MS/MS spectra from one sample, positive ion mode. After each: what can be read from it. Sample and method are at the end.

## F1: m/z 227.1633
151.1118  1000 [C10H15O+]
209.1534  861 [C13H21O2+]
123.0806  821 [C8H11O+]
109.1015  657 [C8H13+]
99.0445  588 [C5H7O2+]
121.1014  444 [C9H13+]
191.1430  388 [C13H19O+]
133.1013  385 [C10H13+]
99.0809  329 [C6H11O+]
173.1324  282 [C13H17+]
107.0859  281 [C8H11+]
93.0704  267 [C7H9+]
127.1118  237 [C8H15O+]
95.0860  230 [C7H11+]
149.1325  229 [C11H17+]
127.0755  222 [C7H11O2+]
153.0909  206 [C9H13O2+]
81.0705  203 [C6H9+]
100.1125  200
119.0858  197 [C9H11+]
213.1779  174
109.0651  172 [C7H9O+]
135.0804  171
105.0703  170 [C8H9+]
125.0962  167 [C8H13O+]
85.0654  152 [C5H9O+]
123.1170  152 [C9H15+]
149.0962  144 [C10H13O+]
97.0653  141 [C6H9O+]
210.1574  140
131.0858  138 [C10H11+]
169.1222  133 [C10H17O2+]
139.1118  131 [C9H15O+]
95.0497  128 [C6H7O+]
141.1149  124
167.0706  123
Assignment: Ion C13H23O3+, likely [M+H]+ of C13H22O3; structure open. (p = 0.89). Retention time: 149 s.
Candidates for C13H22O3 [M+H]+, with the chance of each: 6,6-dimethyl-2,5,10-undecanetrione, CC(=O)CCCC(C)(C)C(=O)CCC(C)=O: 19% | not listed: 81%

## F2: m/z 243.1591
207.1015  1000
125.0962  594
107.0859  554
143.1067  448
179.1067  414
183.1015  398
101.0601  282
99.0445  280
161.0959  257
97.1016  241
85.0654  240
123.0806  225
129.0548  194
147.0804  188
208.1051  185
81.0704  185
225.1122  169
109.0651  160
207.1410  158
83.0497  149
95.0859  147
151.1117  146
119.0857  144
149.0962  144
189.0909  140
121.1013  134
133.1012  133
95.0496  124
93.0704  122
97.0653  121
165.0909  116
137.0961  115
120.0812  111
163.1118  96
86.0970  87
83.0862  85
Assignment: Precursor loses C6H10O4 to 97.1016. Fragments with one fitting formula: 143.1067 C8H15O2+, 137.0961 C9H13O+, 129.0548 C6H9O3+, 125.0962 C8H13O+, 123.0806 C8H11O+, 121.1013 C9H13+, 120.0812 C8H10N+, 109.0651 C7H9O+, 107.0859 C8H11+, 101.0601 C5H9O2+, 99.0445 C5H7O2+, 97.1016 C7H13+, 97.0653 C6H9O+, 95.0859 C7H11+, 95.0496 C6H7O+, 93.0704 C7H9+, 86.0970 C5H12N+, 85.0654 C5H9O+, 83.0862 C6H11+, 83.0497 C5H7O+, 81.0704 C6H9+. Retention time: 148 s.

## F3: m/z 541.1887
181.0495  1000 [C9H9O4+]
219.1015  223 [C13H15O3+]
182.0529  109
220.1049  61
289.1067  51 [C16H17O5+]
209.0808  46 [C11H13O4+]
331.1540  45 [C19H23O5+]
151.0754  44 [C9H11O2+]
189.0909  43 [C12H13O2+]
199.0601  39
223.0999  32
181.0879  32
85.0290  29
155.0704  29
307.1167  28
332.1572  27
343.1031  27
261.1122  27
140.0484  25
137.0599  24
287.1287  24
325.0923  23
283.0809  23
313.1441  23
Assignment: Ion C23H34NaO13+, likely [M+Na]+ of C23H34O13; structure open. A better scan would help confirm this. (p = 0.82). Retention time: 148 s.

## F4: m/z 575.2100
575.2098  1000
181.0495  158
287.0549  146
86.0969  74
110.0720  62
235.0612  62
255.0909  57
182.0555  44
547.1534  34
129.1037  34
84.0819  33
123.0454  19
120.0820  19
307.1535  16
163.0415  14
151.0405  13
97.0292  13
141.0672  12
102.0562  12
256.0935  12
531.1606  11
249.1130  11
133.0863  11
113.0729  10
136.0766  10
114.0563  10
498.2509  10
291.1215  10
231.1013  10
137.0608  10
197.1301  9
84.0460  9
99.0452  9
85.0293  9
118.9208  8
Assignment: Fragments with one fitting formula: 136.0766 C8H10NO+, 133.0863 C6H13O3+, 97.0292 C5H5O2+, 86.0969 C5H12N+, 85.0293 C4H5O2+. Retention time: 146 s.

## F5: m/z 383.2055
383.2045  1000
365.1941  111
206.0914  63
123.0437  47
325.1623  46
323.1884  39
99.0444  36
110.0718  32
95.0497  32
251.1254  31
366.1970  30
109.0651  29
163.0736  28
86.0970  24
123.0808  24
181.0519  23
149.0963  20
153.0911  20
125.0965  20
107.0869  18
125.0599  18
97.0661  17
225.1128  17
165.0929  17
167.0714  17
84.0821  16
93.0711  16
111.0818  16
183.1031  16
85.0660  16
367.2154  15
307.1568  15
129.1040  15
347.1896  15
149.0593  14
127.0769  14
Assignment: Fragments with one fitting formula: 149.0963 C10H13O+, 125.0965 C8H13O+, 125.0599 C7H9O2+, 123.0808 C8H11O+, 109.0651 C7H9O+, 99.0444 C5H7O2+, 95.0497 C6H7O+, 86.0970 C5H12N+. Formula candidates: C19H28N4NaO3+, score 0.10. Retention time: 145 s.

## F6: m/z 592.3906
89.0602  1000 [C4H9O2+]
133.0860  806 [C6H13O3+]
177.1121  289 [C8H17O4+]
592.3903  146 [C26H58NO13+ (precursor)]
547.3320  141 [C24H51O13+]
197.0807  129 [C10H13O4+]
87.0446  112 [C4H7O2+]
137.0596  100 [C8H9O2+]
134.0892  63
221.1383  56 [C10H21O5+]
131.0703  53 [C6H11O3+]
548.3337  48
165.0544  44 [C9H9O3+]
90.0636  41
175.0967  38
86.0969  31
178.1157  30
167.0703  28
283.1757  27
110.0717  24
107.0708  23
123.0441  20
Assignment: Ion C26H58NO13+, likely [M+NH4]+ of C26H54O13; structure open. Likely class: Organooxygen compounds. (p = 0.76). Retention time: 146 s.
Candidates for C26H54O13 [M+NH4]+, with the chance of each: CCOCCOCCOCCOCCOCCOCCOCCOCCOCCOCCOCCOCCO: 43% | OCCOCCOCCOCCOCCOCCCCOCCOCCOCCOCCOCCOCCO: 5% | not listed: 52%

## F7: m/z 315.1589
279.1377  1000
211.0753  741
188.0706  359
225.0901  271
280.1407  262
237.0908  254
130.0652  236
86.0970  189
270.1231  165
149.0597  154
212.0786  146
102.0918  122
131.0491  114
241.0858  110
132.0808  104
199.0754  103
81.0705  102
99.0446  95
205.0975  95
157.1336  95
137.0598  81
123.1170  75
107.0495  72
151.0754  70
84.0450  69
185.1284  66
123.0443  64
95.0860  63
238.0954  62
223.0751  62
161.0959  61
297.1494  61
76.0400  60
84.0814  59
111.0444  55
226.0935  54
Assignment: Precursor loses 2 H2O to 279.1377. Fragments with one fitting formula: 157.1336 C8H17N2O+, 132.0808 C9H10N+, 130.0652 C9H8N+, 123.1170 C9H15+, 123.0443 C7H7O2+, 111.0444 C6H7O2+, 107.0495 C7H7O+, 102.0918 C5H12NO+, 99.0446 C5H7O2+, 95.0860 C7H11+, 86.0970 C5H12N+, 84.0814 C5H10N+, 84.0450 C4H6NO+, 81.0705 C6H9+, 76.0400 C2H6NO2+. Retention time: 144 s.

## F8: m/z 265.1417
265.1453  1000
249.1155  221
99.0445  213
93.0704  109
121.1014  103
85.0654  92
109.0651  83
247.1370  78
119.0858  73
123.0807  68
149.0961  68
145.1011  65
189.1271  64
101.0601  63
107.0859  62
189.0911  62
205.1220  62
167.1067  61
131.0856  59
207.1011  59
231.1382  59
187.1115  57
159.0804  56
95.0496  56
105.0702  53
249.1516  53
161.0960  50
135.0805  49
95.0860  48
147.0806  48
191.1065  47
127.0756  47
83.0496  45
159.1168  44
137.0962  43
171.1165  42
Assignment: Precursor loses C2H4O2 to 205.1220. Fragments with one fitting formula: 171.1165 C13H15+, 159.1168 C12H15+, 149.0961 C10H13O+, 145.1011 C11H13+, 137.0962 C9H13O+, 135.0805 C9H11O+, 131.0856 C10H11+, 127.0756 C7H11O2+, 123.0807 C8H11O+, 121.1014 C9H13+, 119.0858 C9H11+, 109.0651 C7H9O+, 107.0859 C8H11+, 101.0601 C5H9O2+, 99.0445 C5H7O2+, 95.0860 C7H11+, 95.0496 C6H7O+, 93.0704 C7H9+, 85.0654 C5H9O+, 83.0496 C5H7O+. Retention time: 147 s.

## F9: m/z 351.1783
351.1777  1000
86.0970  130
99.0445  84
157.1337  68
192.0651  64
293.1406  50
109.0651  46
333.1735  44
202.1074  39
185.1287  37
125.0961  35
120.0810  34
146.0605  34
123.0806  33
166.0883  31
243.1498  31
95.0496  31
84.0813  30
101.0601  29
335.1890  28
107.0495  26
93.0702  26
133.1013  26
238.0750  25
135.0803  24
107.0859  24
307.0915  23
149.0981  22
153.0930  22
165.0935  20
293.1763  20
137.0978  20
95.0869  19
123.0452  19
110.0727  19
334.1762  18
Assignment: Fragments with one fitting formula: 157.1337 C8H17N2O+, 133.1013 C10H13+, 125.0961 C8H13O+, 123.0806 C8H11O+, 120.0810 C8H10N+, 109.0651 C7H9O+, 107.0859 C8H11+, 107.0495 C7H7O+, 101.0601 C5H9O2+, 99.0445 C5H7O2+, 95.0496 C6H7O+, 93.0702 C7H9+, 86.0970 C5H12N+, 84.0813 C5H10N+. Retention time: 148 s.

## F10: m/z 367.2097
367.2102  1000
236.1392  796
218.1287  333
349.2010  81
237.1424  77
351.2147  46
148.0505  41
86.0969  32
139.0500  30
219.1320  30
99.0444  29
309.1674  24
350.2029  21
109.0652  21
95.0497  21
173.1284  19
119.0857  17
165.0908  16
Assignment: Tentatively delta14-9-PhytoF, CCC(O)C=CC(O)C1CC(O)C(CCCCCCCC(=O)O)O1 or a related isomer (C18H32O6, [M+Na]+). A better scan would help confirm this. (p = 0.52). Retention time: 149 s.
Candidates for C18H32O6 [M+Na]+, with the chance of each: delta14-9-PhytoF, CCC(O)C=CC(O)C1CC(O)C(CCCCCCCC(=O)O)O1: 12% | delta10-13-PhytoF, CCC1OC(C(O)C=CC(O)CCCCCCCC(=O)O)CC1O: 5% | delta14-10-PhytoF, CCC(O)C=CC1OC(C(O)CCCCCCCC(=O)O)CC1O: 5% | FA 18:2+4O, CCC(O)C1CC(O)C(C=CC(O)CCCCCCCC(=O)O)O1: 5% | CCC(O)C1CC(O)C(CC=CCC(O)CCCCCC(=O)O)O1: 4% | not listed: 69%

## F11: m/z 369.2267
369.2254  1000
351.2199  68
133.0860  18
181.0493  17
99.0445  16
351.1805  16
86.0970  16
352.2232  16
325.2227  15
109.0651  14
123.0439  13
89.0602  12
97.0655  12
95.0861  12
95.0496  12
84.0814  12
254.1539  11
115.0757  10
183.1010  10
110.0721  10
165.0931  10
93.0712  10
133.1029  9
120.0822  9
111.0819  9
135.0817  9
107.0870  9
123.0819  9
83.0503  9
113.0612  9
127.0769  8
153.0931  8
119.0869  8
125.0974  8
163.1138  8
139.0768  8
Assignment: Fragments with one fitting formula: 133.0860 C6H13O3+, 115.0757 C6H11O2+, 109.0651 C7H9O+, 99.0445 C5H7O2+, 97.0655 C6H9O+, 95.0861 C7H11+, 95.0496 C6H7O+, 89.0602 C4H9O2+, 86.0970 C5H12N+, 84.0814 C5H10N+. Retention time: 144 s.

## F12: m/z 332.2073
76.0400  1000 [C2H6NO2+]
296.1853  768 [C16H26NO4+]
167.0702  669 [C9H11O3+]
137.0598  606 [C8H9O2+]
85.0653  548 [C5H9O+]
95.0860  477 [C7H11+]
203.1430  474 [C14H19O+]
221.1535  434 [C14H21O2+]
111.0808  429 [C7H11O+]
119.0857  377 [C9H11+]
121.1013  352 [C9H13+]
81.0705  325 [C6H9+]
187.1481  321 [C14H19+]
185.1323  311 [C14H17+]
123.0806  306 [C8H11O+]
230.1387  302 [C11H20NO4+]
107.0859  300 [C8H11+]
109.1015  291 [C8H13+]
93.0704  289 [C7H9+]
163.1118  280 [C11H15O+]
161.1324  270 [C12H17+]
97.0652  231 [C6H9O+]
83.0498  229 [C5H7O+]
223.1694  228 [C14H23O2+]
175.1481  226 [C13H19+]
145.1011  219 [C11H13+]
137.0961  216 [C9H13O+]
86.0969  215 [C5H12N+]
278.1749  201 [C16H24NO3+]
298.2008  198
125.0962  197 [C8H13O+]
159.1175  197 [C12H15+]
205.1587  193 [C14H21O+]
135.1169  189 [C10H15+]
109.0652  187 [C7H9O+]
216.1230  183 [C10H18NO4+]
Assignment: Best ion formula, uncertain: C16H30NO6+. (p = 0.59). Retention time: 147 s.

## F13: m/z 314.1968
120.0810  1000 [C8H10N+]
102.0917  888 [C5H12NO+]
89.0602  470 [C4H9O2+]
123.1170  430 [C9H15+]
149.0596  413 [C9H9O2+]
143.1178  404
188.0705  354
146.1175  343 [C7H16NO2+]
121.0844  326
133.0650  310 [C9H9O+]
86.0970  309 [C5H12N+]
81.0705  235 [C6H9+]
76.0399  215 [C2H6NO2+]
239.1642  208 [C14H23O3+]
99.0446  202 [C5H7O2+]
133.0860  200 [C6H13O3+]
130.0653  198 [C9H8N+]
269.1363  188
171.1128  185
95.0859  183 [C7H11+]
221.1538  168 [C14H21O2+]
209.1171  161 [C12H17O3+]
270.1283  158
109.0651  155 [C7H9O+]
211.0756  155
123.0806  154 [C8H11O+]
152.0422  147
237.0909  146
107.0859  145 [C8H11+]
125.0598  138 [C7H9O2+]
84.0813  137 [C5H10N+]
95.0496  134 [C6H7O+]
212.0788  130
121.1013  129 [C9H13+]
253.1418  122
151.0391  120 [C8H7O3+]
Assignment: Ion C16H28NO5+, likely [M+H]+ of C16H27NO5; structure open. A better scan would help confirm this. (p = 0.78). Retention time: 148 s.

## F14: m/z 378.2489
249.1847  1000 [C16H25O2+]
267.1953  982 [C16H27O3+]
76.0400  652 [C2H6NO2+]
324.2169  472 [C18H30NO4+]
86.0970  449 [C5H12N+]
95.0860  425 [C7H11+]
81.0705  354 [C6H9+]
187.1445  334
107.0859  284 [C8H11+]
250.1879  283
268.1975  264
189.1147  248 [C12H15NO+•]
231.1742  244 [C16H23O+]
125.0965  241 [C8H13O+]
93.0704  226 [C7H9+]
121.1015  222 [C9H13+]
99.0809  221 [C6H11O+]
133.1012  206 [C10H13+]
213.1637  204 [C16H21+]
111.0808  203 [C7H11O+]
215.1391  202
147.1167  193 [C11H15+]
119.0856  179 [C9H11+]
123.0806  171 [C8H11O+]
109.1016  162 [C8H13+]
79.0548  162 [C6H7+]
306.2061  160 [C18H28NO3+]
109.0651  150 [C7H9O+]
135.1166  146 [C10H15+]
181.0498  142 [C9H9O4+]
248.1395  135
137.0961  132 [C9H13O+]
167.0702  129 [C9H11O3+]
163.0755  127 [C10H11O2+]
193.0860  126 [C11H13O3+]
110.0717  126
Assignment: Ion C18H36NO7+, likely [M+H]+ of C18H35NO7; structure open. Likely class: Carboxylic acids and derivatives. (p = 0.83). Retention time: 145 s.

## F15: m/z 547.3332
89.0602  1000 [C4H9O2+ (piece *CCOCCO)]
133.0860  575 [C6H13O3+ (piece *CCOCCOCCO)]
177.1121  149 [C8H17O4+ (piece *CCOCCOCCOCCO)]
87.0446  111 [C4H7O2+]
90.0635  46
134.0894  45
181.0497  38
131.0704  34
206.0443  29
103.0396  27
107.0707  26
Assignment: [M+H]+ of C24H50O13, probably dodecaethylene glycol, OCCOCCOCCOCCOCCOCCOCCOCCOCCOCCOCCOCCO. (p = 0.83). Retention time: 146 s.
Candidates for C24H50O13 [M+H]+, with the chance of each: dodecaethylene glycol, OCCOCCOCCOCCOCCOCCOCCOCCOCCOCCOCCOCCO: 83% | not listed: 17%

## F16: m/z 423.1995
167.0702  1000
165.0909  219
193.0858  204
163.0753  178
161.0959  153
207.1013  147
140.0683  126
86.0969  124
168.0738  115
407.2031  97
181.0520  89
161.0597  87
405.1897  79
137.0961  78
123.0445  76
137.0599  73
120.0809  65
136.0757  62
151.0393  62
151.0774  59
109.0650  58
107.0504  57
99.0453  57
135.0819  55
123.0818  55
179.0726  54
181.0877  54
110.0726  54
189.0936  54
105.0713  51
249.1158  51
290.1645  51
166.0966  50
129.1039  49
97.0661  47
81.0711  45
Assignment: Fragments with one fitting formula: 137.0961 C9H13O+, 136.0757 C8H10NO+, 123.0445 C7H7O2+, 120.0809 C8H10N+, 109.0650 C7H9O+, 86.0969 C5H12N+. Retention time: 149 s.

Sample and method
Listed for the study as a whole: Homo sapiens, environmental samples
Acquired on: Orbitrap (Q-Exactive)
Study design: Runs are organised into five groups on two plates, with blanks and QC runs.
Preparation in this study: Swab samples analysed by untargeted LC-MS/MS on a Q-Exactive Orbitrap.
Material: swab
